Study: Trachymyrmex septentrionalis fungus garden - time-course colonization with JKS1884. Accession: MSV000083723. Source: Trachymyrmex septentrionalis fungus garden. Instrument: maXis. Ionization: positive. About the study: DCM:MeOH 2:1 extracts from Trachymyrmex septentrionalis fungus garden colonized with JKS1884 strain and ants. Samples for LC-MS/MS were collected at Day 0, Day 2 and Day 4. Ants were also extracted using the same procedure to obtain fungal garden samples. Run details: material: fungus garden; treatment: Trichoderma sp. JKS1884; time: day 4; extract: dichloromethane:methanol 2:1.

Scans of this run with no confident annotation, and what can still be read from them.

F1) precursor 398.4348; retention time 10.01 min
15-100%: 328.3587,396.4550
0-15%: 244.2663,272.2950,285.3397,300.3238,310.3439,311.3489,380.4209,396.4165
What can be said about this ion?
Ion formula probably C26H56NO+. This scan alone may not settle the call. Much of the strong signal is not assigned to this ion.

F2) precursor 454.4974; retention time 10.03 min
15-100%: 300.3264 [C19H42NO+],301.3298
0-15%: 282.3167 [C19H40N+],452.5174
Identity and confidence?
Ion formula probably C30H64NO+. Estimated probability 0.81.

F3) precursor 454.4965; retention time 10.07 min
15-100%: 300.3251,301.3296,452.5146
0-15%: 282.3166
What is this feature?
Ion formula probably C30H64NO+. This spectrum alone may not be enough to confirm it.

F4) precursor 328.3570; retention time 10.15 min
15-100%: 282.3165 [C19H40N+ loss of C2H6O],283.3170,326.3821
0-15%: 100.1225,117.9621,118.9754,132.1389 [C7H18NO+],157.0869,169.0507,240.2678,268.3033,284.3305
What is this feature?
Ion formula probably C21H46NO+. This spectrum alone may not be enough to confirm it. Estimated probability 0.61.

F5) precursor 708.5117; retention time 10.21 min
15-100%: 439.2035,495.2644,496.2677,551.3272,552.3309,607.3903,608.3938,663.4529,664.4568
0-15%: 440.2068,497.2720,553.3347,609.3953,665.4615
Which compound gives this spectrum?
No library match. Tentative formulas, best first: C37H75NO9P+ (score 0.12, explains 84%).

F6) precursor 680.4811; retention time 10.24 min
15-100%: 439.2022,495.2668 [C30H40O4P+],496.2679,551.3280 [C34H48O4P+],552.3324,607.3906 [C38H56O4P+ loss of C4H11N],608.3929,663.4565 [C42H64O4P+ loss of NH3]
0-15%: 440.2083,553.3293,609.3962,664.4590
Best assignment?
Ion formula probably C42H67NO4P+. Class: Organic phosphoric acids and derivatives. Estimated probability 0.86.

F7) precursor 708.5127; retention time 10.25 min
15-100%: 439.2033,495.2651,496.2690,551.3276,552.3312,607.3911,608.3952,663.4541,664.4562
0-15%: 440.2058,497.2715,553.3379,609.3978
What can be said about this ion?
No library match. Tentative formulas, best first: C37H75NO9P+ (score 0.21, explains 84%).

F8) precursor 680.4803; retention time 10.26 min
15-100%: 439.2029 [C26H32O4P+],495.2662 [C30H40O4P+],496.2699,551.3286 [C34H48O4P+],552.3335,607.3906 [C38H56O4P+ loss of C4H11N],608.3954,663.4516
0-15%: 383.1415 [C22H24O4P+],440.2063,497.2676,553.3351,664.4609 [C42H65O4P+•],665.4592
What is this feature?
Likely Tris(2,4-di-tert-butylphenyl)phosphate, CC(C)(C)c1ccc(OP(=O)(Oc2ccc(C(C)(C)C)cc2C(C)(C)C)Oc2ccc(C(C)(C)C)cc2C(C)(C)C)c(C(C)(C)C)c1 (C42H63O4P, [M+NH4]+). Class: Organic phosphoric acids and derivatives. Estimated probability 0.80.
Chance of each structure for C42H63O4P [M+NH4]+: Tris(2,4-di-tert-butylphenyl)phosphate, CC(C)(C)c1ccc(OP(=O)(Oc2ccc(C(C)(C)C)cc2C(C)(C)C)Oc2ccc(C(C)(C)C)cc2C(C)(C)C)c(C(C)(C)C)c1, p=80%; none of these, p=20%

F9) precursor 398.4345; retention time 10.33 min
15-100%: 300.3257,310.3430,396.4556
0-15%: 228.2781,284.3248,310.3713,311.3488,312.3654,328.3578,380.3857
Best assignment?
Ion formula probably C26H56NO+. This scan alone may not settle the call. Much of the strong signal is not assigned to this ion.

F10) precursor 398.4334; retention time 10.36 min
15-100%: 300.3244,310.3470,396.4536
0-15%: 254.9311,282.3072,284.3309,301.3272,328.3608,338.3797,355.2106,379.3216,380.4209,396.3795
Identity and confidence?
Ion formula probably C26H56NO+. This scan alone may not settle the call.

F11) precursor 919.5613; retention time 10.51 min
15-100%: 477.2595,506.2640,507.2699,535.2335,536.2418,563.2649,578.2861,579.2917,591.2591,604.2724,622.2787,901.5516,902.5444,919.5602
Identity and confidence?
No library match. Formula: undetermined. Mass differences fit NH3 to 902.5444.

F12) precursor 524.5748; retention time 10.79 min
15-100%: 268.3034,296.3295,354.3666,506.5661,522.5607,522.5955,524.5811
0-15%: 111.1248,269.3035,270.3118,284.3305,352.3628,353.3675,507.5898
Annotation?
Ion formula probably C35H74NO+.

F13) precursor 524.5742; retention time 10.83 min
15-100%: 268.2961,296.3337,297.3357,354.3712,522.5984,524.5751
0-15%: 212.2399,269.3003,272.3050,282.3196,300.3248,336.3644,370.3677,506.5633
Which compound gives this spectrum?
Ion formula probably C35H74NO+. This scan alone may not settle the call.

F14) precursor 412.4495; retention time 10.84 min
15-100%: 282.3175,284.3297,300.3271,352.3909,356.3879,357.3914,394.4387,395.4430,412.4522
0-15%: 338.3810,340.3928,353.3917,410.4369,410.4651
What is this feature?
Ion formula probably C27H58NO+. This scan alone may not settle the call.

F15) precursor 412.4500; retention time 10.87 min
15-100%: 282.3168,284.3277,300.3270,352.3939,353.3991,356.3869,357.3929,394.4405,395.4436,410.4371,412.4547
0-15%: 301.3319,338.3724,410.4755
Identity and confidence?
Ion formula probably C27H58NO+. This scan alone may not settle the call.

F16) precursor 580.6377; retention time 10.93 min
15-100%: 300.3256 [C19H42NO+],301.3183,578.6207,580.6341
0-15%: 128.1452,246.0525,282.2760,282.3166 [C19H40N+],283.3265,336.3341,338.3755,563.6642,577.5306,578.5290
What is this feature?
Ion formula probably C39H82NO+. Estimated probability 0.85.

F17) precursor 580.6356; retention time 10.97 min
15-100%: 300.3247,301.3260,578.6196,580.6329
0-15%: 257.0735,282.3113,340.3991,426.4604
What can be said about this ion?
Ion formula probably C39H82NO+. This scan alone may not settle the call.

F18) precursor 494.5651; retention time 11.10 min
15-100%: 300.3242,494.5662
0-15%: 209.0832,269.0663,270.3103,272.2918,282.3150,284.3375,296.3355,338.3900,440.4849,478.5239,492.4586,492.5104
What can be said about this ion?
Ion formula probably C34H72N+.

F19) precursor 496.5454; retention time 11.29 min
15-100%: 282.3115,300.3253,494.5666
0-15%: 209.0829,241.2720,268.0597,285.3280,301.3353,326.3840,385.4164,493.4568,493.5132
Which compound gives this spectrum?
Ion formula probably C33H70NO+. This spectrum alone may not be enough to confirm it.

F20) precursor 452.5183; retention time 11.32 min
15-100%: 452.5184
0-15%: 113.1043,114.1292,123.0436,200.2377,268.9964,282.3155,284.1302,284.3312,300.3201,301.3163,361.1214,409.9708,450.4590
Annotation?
Ion formula probably C31H66N+.

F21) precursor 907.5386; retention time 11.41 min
15-100%: 553.2188 [C36H29N2O4+],554.2215,629.2350
0-15%: 193.1255,553.1523 [C31H22N4NaO5+],555.2260,557.2165 [C32H30N4NaO4+],597.2032 [C35H30N2NaO6+],630.2309,631.2331,821.6179,907.5518
What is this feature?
Ion formula probably C55H72N4NaO6+. Estimated probability 0.51.
Chance of each structure for C55H72N4O6 [M+Na]+: Pheophytin-b, C=Cc1c(C)c2cc3nc(c4c5[nH]c(cc6nc(cc1[nH]2)C(C=O)=C6CC)c(C)c5C(=O)C4C(=O)OC)C(CCC(=O)OCC=C(C)CCCC(C)CCCC(C)CCCC(C)C)C3C, p=12%; none of these, p=88%

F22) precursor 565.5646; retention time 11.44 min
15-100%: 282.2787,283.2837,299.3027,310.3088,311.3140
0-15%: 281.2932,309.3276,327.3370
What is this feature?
Ion formula probably C36H73N2O2+. This spectrum alone may not be enough to confirm it.

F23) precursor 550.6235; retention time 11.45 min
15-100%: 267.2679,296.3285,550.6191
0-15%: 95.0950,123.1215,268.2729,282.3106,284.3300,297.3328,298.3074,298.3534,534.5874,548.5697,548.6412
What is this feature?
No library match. Formula: undetermined.

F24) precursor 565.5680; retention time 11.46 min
15-100%: 281.2979 [C18H37N2+],282.2791 [C18H36NO+],283.2839,299.3053 [C18H39N2O+],310.3099 [C20H40NO+],311.3154,327.3369 [C20H43N2O+]
0-15%: 300.3047,309.3267 [C20H41N2+],312.3239,328.3493
Identity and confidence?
[M+H]+ of C36H72N2O2; probably N-[2-(hexadecanoylamino)ethyl]octadecanamide, CCCCCCCCCCCCCCCCCC(=O)NCCNC(=O)CCCCCCCCCCCCCCC or a near isomer. Class: Fatty Acyls. Estimated probability 0.73.
Chance of each structure for C36H72N2O2 [M+H]+: N-[2-(hexadecanoylamino)ethyl]octadecanamide, CCCCCCCCCCCCCCCCCC(=O)NCCNC(=O)CCCCCCCCCCCCCCC, p=73%; none of these, p=27%

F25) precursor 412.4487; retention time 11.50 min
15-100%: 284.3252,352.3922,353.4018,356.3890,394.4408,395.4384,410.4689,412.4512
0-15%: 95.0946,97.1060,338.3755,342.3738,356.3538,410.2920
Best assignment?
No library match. Formula: undetermined. Mass differences fit H2O to 394.4408, C4H8 to 356.3890.

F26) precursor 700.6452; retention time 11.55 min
15-100%: 252.2732,264.2732,282.2788 [C18H36NO+],283.2833,300.2890,664.6351,682.6375 [C42H84NO5+ loss of H2O]
0-15%: 265.2536 [C18H33O+],284.2784,301.2930,382.3587,454.3966,647.6255,683.6270
Identity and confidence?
The ion is C42H86NO6+. This scan alone may not settle the call. Estimated probability 0.95.

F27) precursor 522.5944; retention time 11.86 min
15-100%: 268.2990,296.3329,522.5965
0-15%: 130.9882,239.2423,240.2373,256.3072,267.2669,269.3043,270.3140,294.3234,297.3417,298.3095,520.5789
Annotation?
Ion formula probably C36H76N+.

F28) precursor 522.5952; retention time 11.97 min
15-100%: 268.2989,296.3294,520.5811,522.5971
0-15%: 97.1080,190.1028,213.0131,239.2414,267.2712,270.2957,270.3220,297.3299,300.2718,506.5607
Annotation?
Ion formula probably C36H76N+.

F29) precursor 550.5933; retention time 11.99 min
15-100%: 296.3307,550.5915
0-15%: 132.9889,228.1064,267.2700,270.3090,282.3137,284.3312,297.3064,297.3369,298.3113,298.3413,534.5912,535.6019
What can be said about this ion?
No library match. Tentative formulas, best first: C37H76NO+ (score 0.39, explains 38%).
